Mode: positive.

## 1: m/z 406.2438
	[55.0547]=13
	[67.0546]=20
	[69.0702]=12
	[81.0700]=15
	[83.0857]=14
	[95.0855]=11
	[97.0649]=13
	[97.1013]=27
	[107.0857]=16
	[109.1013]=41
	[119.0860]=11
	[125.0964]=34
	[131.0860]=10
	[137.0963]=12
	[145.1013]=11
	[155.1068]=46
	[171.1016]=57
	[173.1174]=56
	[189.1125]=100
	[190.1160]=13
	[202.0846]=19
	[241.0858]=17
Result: Best ion formula, uncertain: C19H36NO8+. RT 4.1 min.
Possible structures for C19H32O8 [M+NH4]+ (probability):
  9-(8-carboxyoctanoyloxymethoxy)-9-oxononanoic acid, O=C(O)CCCCCCCC(=O)OCOC(=O)CCCCCCCC(=O)O: 39%
  other: 61%
Peaks:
  55.0547: C4H7+
  67.0546: C5H7+
  69.0702: C5H9+
  81.0700: C6H9+
  83.0857: C6H11+
  95.0855: C7H11+
  97.0649: C6H9O+
  97.1013: C7H13+
  107.0857: C8H11+
  109.1013: C8H13+
  119.0860: C9H11+
  125.0964: C8H13O+
  131.0860: C10H11+
  137.0963: C9H13O+
  145.1013: C11H13+
  155.1068: C9H15O2+
  171.1016: C9H15O3+
  173.1174: C9H17O3+
  189.1125: C9H17O4+

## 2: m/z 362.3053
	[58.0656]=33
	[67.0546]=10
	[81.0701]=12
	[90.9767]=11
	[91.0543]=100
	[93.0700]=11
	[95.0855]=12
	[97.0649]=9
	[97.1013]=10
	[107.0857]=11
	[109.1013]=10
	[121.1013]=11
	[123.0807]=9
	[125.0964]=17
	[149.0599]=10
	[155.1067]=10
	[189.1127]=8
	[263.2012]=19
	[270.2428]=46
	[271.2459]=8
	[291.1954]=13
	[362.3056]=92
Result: Tentatively C[N+](C)(CCCCCCCCCCCCCC(=O)O)Cc1ccccc1 or a related isomer (C23H40NO2, [M]+). RT 4.2 min.
Possible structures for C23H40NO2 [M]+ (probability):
  C[N+](C)(CCCCCCCCCCCCCC(=O)O)Cc1ccccc1: 65%
  other: 35%
Peaks:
  58.0656: C3H8N+
  67.0546: C5H7+
  81.0701: C6H9+
  91.0543: C7H7+
  93.0700: C7H9+
  95.0855: C7H11+
  97.0649: C6H9O+
  97.1013: C7H13+
  107.0857: C8H11+
  109.1013: C8H13+
  121.1013: C9H13+
  123.0807: C8H11O+
  125.0964: C8H13O+
  149.0599: C9H9O2+
  155.1067: C9H15O2+
  263.2012: C17H27O2+ (C6H13N lost)
  270.2428: C16H32NO2+ (C7H8 lost)
  362.3056: precursor

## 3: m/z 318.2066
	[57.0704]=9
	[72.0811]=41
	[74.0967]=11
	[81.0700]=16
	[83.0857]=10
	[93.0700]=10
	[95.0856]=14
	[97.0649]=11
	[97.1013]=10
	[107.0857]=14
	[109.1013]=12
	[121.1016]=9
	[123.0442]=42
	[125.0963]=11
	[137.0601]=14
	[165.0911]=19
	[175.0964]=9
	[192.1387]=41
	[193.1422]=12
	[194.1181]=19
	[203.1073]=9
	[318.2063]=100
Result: Best ion formula, uncertain: C19H28NO3+. RT 4.4 min.
Peaks:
  57.0704: C4H9+
  72.0811: C4H10N+
  74.0967: C4H12N+
  81.0700: C6H9+
  83.0857: C6H11+
  93.0700: C7H9+
  95.0856: C7H11+
  97.0649: C6H9O+
  97.1013: C7H13+
  107.0857: C8H11+
  109.1013: C8H13+
  121.1016: C9H13+
  123.0442: C7H7O2+
  125.0963: C8H13O+
  137.0601: C8H9O2+
  165.0911: C10H13O2+
  192.1387: C12H18NO+
  194.1181: C11H16NO2+
  203.1073: C13H15O2+
  318.2063: precursor

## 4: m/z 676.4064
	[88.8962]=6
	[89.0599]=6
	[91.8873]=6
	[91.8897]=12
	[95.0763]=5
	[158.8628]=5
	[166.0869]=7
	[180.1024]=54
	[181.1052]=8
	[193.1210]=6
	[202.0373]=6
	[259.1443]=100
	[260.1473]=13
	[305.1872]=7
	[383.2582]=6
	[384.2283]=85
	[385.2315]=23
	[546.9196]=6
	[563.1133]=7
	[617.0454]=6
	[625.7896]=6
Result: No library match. Formula: undetermined. Small ions: 166.0869 C9H12NO2+, 89.0599 C4H9O2+. RT 4.5 min.

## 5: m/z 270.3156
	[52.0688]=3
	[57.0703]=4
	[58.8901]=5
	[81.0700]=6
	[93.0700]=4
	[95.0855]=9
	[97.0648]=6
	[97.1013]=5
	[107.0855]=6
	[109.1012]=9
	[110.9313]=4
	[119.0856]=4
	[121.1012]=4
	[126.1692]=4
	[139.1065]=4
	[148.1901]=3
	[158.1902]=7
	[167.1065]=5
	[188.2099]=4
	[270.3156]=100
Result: Composition C18H40N+; not identified further. RT 4.9 min.

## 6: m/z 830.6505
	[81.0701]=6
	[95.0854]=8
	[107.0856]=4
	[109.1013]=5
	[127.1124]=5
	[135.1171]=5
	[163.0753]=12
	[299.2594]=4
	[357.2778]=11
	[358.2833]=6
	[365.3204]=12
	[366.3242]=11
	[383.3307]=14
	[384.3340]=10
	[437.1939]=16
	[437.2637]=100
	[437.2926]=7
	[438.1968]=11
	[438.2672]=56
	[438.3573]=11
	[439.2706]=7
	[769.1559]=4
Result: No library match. Formula: undetermined. Small ions: 109.1013 C8H13+, 95.0854 C7H11+, 81.0701 C6H9+. RT 5.0 min.

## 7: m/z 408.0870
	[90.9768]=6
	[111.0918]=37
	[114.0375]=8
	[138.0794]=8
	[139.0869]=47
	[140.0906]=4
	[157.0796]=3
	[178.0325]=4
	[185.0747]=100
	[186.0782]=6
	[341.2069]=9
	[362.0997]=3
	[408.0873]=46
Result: Best ion formula, uncertain: C18H22N3O2S3+. RT 5.3 min.
Possible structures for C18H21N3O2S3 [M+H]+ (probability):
  CN1C2SCC1(C)C(=O)N1C2CSC1C1CSC(c2ccccc2O)=N1 (in silico): 17%
  other: 83%
Peaks:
  111.0918: C6H11N2+
  114.0375: C5H8NS+
  139.0869: C7H11N2O+
  178.0325: C9H8NOS+
  185.0747: C8H13N2OS+
  408.0873: precursor

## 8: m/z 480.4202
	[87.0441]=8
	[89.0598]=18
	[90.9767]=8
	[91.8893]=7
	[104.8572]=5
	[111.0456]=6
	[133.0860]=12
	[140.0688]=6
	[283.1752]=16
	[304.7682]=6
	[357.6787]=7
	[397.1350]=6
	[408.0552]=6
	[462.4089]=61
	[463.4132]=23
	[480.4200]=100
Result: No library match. Formula: undetermined. Neutral losses: H2O to 462.4089. Small ions: 133.0860 C6H13O3+, 89.0598 C4H9O2+, 87.0441 C4H7O2+. Often a marker: 133.0860 (polyethylene glycol unit), 89.0598 (polyethylene glycol unit); isomers are possible. RT 6.8 min.

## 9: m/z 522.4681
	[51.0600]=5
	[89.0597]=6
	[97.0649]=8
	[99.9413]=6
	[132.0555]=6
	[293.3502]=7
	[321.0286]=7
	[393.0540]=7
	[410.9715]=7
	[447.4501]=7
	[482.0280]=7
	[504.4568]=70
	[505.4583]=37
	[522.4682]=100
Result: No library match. Formula: undetermined. Neutral losses: H2O to 504.4568. Small ions: 132.0555 C7H6N3+, 97.0649 C6H9O+, 89.0597 C4H9O2+. RT 7.3 min.
